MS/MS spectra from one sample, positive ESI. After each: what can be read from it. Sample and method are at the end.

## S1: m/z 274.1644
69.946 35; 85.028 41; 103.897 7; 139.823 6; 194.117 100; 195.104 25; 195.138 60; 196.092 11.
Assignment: Formula candidates: C13H24NO5+ (score 0.58, explains 56%). If right, neutral C13H23NO5, [M+H]+. By mass alone: 85.028 C4H5O2+.

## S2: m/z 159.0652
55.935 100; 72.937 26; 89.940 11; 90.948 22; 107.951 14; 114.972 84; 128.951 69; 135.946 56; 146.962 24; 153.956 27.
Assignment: Reads as inorganic or metal-containing ion. (p = 0.80).

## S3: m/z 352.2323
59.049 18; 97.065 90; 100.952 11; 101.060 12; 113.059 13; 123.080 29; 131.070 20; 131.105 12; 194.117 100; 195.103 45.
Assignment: By mass alone: 131.070 C6H11O3+, 123.080 C8H11O+, 101.060 C5H9O2+, 97.065 C6H9O+, 59.049 C3H7O+.

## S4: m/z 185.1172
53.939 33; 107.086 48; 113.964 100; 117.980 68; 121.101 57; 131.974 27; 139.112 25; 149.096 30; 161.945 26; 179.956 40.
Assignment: Ion C10H17O3+, likely [M+H]+ of C10H16O3; structure open. Some main peaks are unassigned, so the spectrum may be mixed.

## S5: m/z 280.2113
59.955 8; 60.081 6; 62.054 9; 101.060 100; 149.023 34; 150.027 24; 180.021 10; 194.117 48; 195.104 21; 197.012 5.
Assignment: By mass alone: 60.081 C3H10N+.

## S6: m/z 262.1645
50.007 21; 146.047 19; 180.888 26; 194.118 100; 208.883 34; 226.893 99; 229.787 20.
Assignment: Ion formula probably C12H24NO5+. Some main peaks are unassigned, so the spectrum may be mixed.

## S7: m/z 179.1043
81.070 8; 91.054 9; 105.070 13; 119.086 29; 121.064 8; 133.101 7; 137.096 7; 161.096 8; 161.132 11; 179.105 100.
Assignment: [M+Na]+ of C9H16O2; best candidate, uncertain: Allyl hexanoate, C=CCOC(=O)CCCCC. (p = 0.56).
Possible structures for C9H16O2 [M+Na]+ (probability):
Allyl hexanoate, C=CCOC(=O)CCCCC: 0.56
2,4-Nonanedione, CCCCCC(=O)CC(C)=O: 0.05
not listed: 0.39

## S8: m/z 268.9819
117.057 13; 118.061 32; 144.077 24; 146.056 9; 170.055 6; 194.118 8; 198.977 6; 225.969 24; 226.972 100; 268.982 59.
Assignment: Losses from the precursor: C2H2O to 226.972.

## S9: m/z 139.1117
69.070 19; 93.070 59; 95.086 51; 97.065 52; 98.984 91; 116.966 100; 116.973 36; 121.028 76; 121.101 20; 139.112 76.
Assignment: Ion formula probably C9H15O+. Some main peaks are unassigned, so the spectrum may be mixed.

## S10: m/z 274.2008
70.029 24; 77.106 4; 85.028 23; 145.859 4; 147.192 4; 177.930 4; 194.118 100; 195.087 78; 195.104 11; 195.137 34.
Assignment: Ion formula probably C14H28NO4+. (p = 0.81).

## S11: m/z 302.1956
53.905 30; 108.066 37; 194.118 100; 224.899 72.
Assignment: Ion formula probably C15H28NO5+. Some main peaks are unassigned, so the spectrum may be mixed.

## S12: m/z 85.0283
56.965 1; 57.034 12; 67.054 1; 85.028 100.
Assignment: Ion formula probably C4H5O2+. This spectrum alone may not be enough to confirm it. (p = 0.66).

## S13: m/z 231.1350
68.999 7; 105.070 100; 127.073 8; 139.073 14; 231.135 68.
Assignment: [M+H]+ of C11H14N6; best candidate, uncertain: 2-N-[(2-methylphenyl)methyl]-1,3,5-triazine-2,4,6-triamine, Cc1ccccc1CNc1nc(N)nc(N)n1. (p = 0.50).
Possible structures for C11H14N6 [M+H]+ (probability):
2-N-[(2-methylphenyl)methyl]-1,3,5-triazine-2,4,6-triamine, Cc1ccccc1CNc1nc(N)nc(N)n1: 0.50
2-N-[(4-methylphenyl)methyl]-1,3,5-triazine-2,4,6-triamine, Cc1ccc(CNc2nc(N)nc(N)n2)cc1: 0.04
not listed: 0.46

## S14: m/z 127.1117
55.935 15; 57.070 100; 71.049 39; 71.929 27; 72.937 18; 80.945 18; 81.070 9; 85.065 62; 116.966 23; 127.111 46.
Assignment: Ion formula probably C8H15O+. This spectrum alone may not be enough to confirm it. (p = 0.76).
Possible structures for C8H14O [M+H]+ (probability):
6-Methyl-2-hepten-4-one, CC=CC(=O)CC(C)C: 0.07
2-Octen-4-one, CC=CC(=O)CCCC: 0.05
not listed: 0.88

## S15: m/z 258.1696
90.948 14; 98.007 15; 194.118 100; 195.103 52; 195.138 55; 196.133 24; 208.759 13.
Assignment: Ion formula probably C13H24NO4+. (p = 0.65).
Possible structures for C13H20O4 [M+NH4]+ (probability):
ethyl 2-oxo-1-(3-oxobutyl)cyclohexane-1-carboxylate, CCOC(=O)C1(CCC(C)=O)CCCCC1=O: 0.11
not listed: 0.89

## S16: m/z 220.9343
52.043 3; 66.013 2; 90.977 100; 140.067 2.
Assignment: Reads as inorganic or metal-containing ion. (p = 0.65).

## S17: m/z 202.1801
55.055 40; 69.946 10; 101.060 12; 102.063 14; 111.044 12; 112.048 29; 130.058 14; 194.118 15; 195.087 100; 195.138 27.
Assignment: Ion formula probably C11H24NO2+. Some main peaks are unassigned, so the spectrum may be mixed.

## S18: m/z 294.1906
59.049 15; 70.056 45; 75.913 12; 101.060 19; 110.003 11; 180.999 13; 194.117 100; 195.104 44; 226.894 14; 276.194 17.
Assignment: By mass alone: 101.060 C5H9O2+, 59.049 C3H7O+.

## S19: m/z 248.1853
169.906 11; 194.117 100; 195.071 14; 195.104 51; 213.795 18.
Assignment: Ion formula probably C12H26NO4+. Some main peaks are unassigned, so the spectrum may be mixed.

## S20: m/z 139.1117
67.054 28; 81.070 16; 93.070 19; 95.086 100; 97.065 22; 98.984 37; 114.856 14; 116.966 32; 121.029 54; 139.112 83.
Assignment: Composition C9H15O+; not identified further.

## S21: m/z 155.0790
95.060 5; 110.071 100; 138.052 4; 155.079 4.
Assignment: Ion formula probably C5H12N2NaO2+.

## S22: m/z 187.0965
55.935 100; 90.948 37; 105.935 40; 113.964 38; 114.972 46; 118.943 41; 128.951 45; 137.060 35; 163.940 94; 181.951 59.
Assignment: Ion formula probably C9H15O4+. This spectrum alone may not be enough to confirm it. Some main peaks are unassigned, so the spectrum may be mixed.

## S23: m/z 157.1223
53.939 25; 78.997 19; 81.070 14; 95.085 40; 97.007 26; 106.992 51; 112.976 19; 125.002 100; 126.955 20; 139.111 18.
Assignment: Ion C9H17O2+, likely [M+H]+ of C9H16O2; structure open. Some main peaks are unassigned, so the spectrum may be mixed.

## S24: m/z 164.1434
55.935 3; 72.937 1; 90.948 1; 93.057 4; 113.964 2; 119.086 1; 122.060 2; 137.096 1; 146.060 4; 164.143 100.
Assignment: Ion C11H18N+, likely [M+H]+ of C11H17N; structure open.

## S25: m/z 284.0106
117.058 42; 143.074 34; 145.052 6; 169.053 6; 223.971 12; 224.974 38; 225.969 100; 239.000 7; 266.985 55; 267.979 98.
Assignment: Reads as inorganic or metal-containing ion. (p = 0.80).

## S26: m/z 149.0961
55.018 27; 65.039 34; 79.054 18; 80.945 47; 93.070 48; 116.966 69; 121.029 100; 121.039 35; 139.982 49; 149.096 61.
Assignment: Ion formula probably C10H13O+.

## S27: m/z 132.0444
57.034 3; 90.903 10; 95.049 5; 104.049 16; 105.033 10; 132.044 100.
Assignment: Ion C8H6NO+, likely [M+H]+ of C8H5NO; structure open. (p = 0.90).
Possible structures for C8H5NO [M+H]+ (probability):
indol-4-one, O=C1C=CC=C2N=CC=C12: 0.26
indol-6-one, O=C1C=CC2=CC=NC2=C1: 0.06
indol-5-one, O=C1C=CC2=NC=CC2=C1: 0.05
not listed: 0.63

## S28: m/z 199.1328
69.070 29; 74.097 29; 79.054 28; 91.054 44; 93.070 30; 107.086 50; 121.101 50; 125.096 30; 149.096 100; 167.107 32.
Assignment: Ion C11H19O3+, likely [M+H]+ of C11H18O3; structure open. (p = 0.79).

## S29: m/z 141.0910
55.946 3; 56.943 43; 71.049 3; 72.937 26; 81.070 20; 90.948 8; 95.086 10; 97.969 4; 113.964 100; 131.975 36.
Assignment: Ion C8H13O2+, likely [M+H]+ of C8H12O2; structure open. Some main peaks are unassigned, so the spectrum may be mixed.

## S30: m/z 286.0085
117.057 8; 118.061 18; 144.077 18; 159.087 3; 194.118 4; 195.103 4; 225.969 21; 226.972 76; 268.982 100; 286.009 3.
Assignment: Formula candidates: C8H10NNaO7P+ (score 0.24, explains 50%). Losses from the precursor: NH3 to 268.982.

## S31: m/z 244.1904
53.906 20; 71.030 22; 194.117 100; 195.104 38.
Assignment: Ion formula probably C13H26NO3+. Some main peaks are unassigned, so the spectrum may be mixed.

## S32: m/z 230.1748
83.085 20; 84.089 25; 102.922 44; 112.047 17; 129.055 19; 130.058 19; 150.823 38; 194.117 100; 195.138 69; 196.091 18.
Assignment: Composition C12H24NO3+; not identified further. Some main peaks are unassigned, so the spectrum may be mixed.

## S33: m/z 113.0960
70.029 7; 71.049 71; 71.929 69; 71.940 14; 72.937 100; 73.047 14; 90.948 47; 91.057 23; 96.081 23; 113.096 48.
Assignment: Ion formula probably C7H13O+. Some main peaks are unassigned, so the spectrum may be mixed.

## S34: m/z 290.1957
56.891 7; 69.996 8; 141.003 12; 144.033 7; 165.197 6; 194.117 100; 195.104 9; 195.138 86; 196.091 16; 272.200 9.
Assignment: Formula candidates: C14H28NO5+ (score 0.23, explains 37%).
